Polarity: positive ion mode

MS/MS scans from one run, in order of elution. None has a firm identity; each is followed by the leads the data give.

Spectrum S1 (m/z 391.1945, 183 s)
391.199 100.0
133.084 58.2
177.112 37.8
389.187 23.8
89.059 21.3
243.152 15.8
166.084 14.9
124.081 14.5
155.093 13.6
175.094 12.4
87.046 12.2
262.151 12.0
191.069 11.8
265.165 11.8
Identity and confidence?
Losses from the precursor: C5H7NO3 to 262.151. By mass alone: 155.093 C6H11N4O+.

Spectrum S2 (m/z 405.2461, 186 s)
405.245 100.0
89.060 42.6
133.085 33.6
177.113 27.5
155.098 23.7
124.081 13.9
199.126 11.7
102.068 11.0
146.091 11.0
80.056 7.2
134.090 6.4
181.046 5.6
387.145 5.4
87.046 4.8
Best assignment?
By mass alone: 89.060 C4H9O2+.

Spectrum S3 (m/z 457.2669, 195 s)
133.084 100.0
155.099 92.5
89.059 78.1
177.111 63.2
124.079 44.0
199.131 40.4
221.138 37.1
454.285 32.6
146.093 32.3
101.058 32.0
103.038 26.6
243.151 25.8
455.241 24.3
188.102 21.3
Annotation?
By mass alone: 103.038 C4H7O3+, 89.059 C4H9O2+.

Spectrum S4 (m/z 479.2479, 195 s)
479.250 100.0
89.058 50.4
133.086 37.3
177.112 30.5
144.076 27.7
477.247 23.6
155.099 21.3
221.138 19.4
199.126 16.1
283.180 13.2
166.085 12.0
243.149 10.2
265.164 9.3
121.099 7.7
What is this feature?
By mass alone: 144.076 C5H10N3O2+, 133.086 C6H13O3+.

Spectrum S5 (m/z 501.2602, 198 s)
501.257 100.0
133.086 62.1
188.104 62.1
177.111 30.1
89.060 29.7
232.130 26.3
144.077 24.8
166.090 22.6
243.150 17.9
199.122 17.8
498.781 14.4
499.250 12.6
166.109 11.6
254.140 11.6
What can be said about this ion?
By mass alone: 133.086 C6H13O3+, 89.060 C4H9O2+.

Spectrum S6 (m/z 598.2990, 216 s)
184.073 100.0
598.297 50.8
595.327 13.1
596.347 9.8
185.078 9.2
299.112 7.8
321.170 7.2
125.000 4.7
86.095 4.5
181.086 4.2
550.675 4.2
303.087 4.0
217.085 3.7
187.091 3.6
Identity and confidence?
Candidate ion formulas, none certain: C31H45NNaO9+ (score 0.10, explains 61%).

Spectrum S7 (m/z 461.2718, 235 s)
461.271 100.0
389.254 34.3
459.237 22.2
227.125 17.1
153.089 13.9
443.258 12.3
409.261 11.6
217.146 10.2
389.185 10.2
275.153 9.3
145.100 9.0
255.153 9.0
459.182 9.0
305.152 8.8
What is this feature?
Not annotated.

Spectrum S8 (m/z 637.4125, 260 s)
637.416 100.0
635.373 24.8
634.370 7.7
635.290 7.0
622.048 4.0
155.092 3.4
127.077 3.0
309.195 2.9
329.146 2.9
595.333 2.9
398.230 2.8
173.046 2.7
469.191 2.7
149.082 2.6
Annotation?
By mass alone: 155.092 C6H11N4O+, 149.082 C7H9N4+.

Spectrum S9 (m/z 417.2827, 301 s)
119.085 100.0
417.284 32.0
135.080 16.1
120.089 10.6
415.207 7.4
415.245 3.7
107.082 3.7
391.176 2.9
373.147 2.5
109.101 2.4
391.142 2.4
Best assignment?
By mass alone: 135.080 C9H11O+, 119.085 C9H11+.

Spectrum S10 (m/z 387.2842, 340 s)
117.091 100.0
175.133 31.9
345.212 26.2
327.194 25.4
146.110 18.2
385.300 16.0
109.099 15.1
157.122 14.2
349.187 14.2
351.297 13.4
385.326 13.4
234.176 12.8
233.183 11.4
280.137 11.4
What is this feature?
By mass alone: 117.091 C6H13O2+.

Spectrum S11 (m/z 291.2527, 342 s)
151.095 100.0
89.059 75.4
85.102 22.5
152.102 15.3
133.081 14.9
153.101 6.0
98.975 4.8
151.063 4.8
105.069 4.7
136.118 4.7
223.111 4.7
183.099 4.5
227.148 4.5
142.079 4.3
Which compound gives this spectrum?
Composition C16H35O4+; not identified further. A better scan would help confirm this.

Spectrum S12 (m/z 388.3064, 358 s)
106.050 100.0 [C3H8NO3+]
388.307 51.0 [C21H42NO5+ precursor]
341.215 21.5
359.223 13.8
88.040 13.0
327.261 12.6
370.294 12.3 [C21H40NO4+]
343.199 9.9
386.188 8.9
123.118 8.0 [C9H15+]
165.123 7.7
380.222 7.7
109.102 7.5
281.167 7.2
Identity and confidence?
Best ion formula, uncertain: C21H42NO5+.
Chance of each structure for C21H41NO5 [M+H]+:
  CCCCCCCCCCCCCCCC(O)CC(=O)NC(CO)C(=O)O (in silico), p=11%
  CCCCCCCCCCCCCCCCC(O)C(=O)NC(CO)C(=O)O (in silico), p=3%
  not listed, p=86%

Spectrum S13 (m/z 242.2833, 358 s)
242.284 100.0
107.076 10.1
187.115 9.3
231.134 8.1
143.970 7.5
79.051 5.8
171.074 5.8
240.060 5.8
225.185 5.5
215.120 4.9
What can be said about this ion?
Composition C16H36N+; not identified further. A better scan would help confirm this.

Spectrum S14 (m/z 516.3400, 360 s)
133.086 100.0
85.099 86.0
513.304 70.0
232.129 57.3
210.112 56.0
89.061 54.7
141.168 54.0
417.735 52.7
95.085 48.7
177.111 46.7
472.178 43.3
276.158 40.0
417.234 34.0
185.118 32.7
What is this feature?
By mass alone: 133.086 C6H13O3+, 95.085 C7H11+.

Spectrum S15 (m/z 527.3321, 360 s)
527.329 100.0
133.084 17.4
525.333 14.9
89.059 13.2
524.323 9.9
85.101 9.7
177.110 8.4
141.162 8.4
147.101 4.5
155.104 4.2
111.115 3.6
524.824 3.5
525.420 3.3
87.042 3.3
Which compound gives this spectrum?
By mass alone: 89.059 C4H9O2+, 85.101 C6H13+.

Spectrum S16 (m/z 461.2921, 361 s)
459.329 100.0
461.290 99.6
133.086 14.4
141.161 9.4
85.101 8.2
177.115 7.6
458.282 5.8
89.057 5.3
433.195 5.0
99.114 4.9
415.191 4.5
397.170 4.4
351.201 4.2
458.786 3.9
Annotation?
By mass alone: 133.086 C6H13O3+, 85.101 C6H13+.

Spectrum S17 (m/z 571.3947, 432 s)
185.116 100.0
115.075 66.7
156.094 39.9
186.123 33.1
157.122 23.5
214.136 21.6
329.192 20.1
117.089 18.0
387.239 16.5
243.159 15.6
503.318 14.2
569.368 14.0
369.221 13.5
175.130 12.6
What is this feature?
By mass alone: 157.122 C9H17O2+.

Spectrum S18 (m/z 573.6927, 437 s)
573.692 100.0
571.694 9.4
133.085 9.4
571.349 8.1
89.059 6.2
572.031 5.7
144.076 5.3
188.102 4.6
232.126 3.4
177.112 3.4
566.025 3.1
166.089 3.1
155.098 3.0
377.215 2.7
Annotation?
By mass alone: 144.076 C5H10N3O2+, 89.059 C4H9O2+.

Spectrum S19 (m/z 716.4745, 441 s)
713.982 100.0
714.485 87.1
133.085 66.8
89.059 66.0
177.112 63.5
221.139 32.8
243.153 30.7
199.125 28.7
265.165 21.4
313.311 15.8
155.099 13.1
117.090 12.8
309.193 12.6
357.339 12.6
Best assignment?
By mass alone: 89.059 C4H9O2+.

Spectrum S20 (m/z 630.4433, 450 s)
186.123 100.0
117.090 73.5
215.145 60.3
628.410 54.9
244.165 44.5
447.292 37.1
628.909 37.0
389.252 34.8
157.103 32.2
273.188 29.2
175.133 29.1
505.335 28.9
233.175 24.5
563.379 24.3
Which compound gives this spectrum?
No confident match or formula.

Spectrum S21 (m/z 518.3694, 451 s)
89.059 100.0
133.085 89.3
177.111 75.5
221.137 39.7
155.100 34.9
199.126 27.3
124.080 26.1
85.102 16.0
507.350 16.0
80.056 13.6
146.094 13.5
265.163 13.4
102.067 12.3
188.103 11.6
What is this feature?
By mass alone: 89.059 C4H9O2+.

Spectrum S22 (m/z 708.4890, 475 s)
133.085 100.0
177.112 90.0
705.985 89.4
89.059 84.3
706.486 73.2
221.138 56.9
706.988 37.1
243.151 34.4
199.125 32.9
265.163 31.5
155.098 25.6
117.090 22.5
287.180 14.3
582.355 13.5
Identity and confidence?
By mass alone: 89.059 C4H9O2+.

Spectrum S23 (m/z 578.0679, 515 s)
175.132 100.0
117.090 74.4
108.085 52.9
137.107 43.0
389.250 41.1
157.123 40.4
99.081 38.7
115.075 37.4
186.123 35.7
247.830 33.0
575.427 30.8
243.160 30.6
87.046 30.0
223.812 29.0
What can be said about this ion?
By mass alone: 157.123 C9H17O2+, 137.107 C8H13N2+, 99.081 C6H11O+.

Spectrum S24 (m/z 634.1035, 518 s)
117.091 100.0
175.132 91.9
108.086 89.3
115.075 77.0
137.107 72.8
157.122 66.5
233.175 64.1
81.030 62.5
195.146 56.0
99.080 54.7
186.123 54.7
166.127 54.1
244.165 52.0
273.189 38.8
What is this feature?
By mass alone: 137.107 C8H13N2+, 117.091 C6H13O2+, 115.075 C6H11O2+, 99.080 C6H11O+.

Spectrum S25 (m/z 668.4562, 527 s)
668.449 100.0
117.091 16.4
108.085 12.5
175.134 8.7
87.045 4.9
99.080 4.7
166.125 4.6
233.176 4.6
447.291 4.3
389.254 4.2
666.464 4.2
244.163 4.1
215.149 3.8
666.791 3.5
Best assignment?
By mass alone: 117.091 C6H13O2+, 99.080 C6H11O+.

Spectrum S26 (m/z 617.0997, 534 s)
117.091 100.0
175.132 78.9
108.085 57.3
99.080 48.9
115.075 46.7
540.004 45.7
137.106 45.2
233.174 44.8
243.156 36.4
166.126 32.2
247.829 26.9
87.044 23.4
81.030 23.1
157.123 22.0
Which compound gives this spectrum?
By mass alone: 157.123 C9H17O2+, 137.106 C8H13N2+, 117.091 C6H13O2+, 99.080 C6H11O+, 87.044 C4H7O2+.

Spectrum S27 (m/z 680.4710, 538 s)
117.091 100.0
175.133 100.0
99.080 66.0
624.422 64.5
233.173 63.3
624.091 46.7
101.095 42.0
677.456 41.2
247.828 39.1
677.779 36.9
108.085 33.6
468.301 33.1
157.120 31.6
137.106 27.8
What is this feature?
By mass alone: 117.091 C6H13O2+.

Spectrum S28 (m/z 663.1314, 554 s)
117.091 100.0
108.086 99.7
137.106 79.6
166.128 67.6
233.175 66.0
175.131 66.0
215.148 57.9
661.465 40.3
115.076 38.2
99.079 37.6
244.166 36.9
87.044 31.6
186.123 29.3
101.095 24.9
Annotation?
By mass alone: 117.091 C6H13O2+, 115.076 C6H11O2+, 87.044 C4H7O2+.

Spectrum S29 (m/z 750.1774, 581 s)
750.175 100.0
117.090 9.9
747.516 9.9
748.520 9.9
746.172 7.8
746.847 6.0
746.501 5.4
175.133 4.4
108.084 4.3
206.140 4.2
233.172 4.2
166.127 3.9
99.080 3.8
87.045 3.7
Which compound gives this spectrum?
By mass alone: 99.080 C6H11O+.
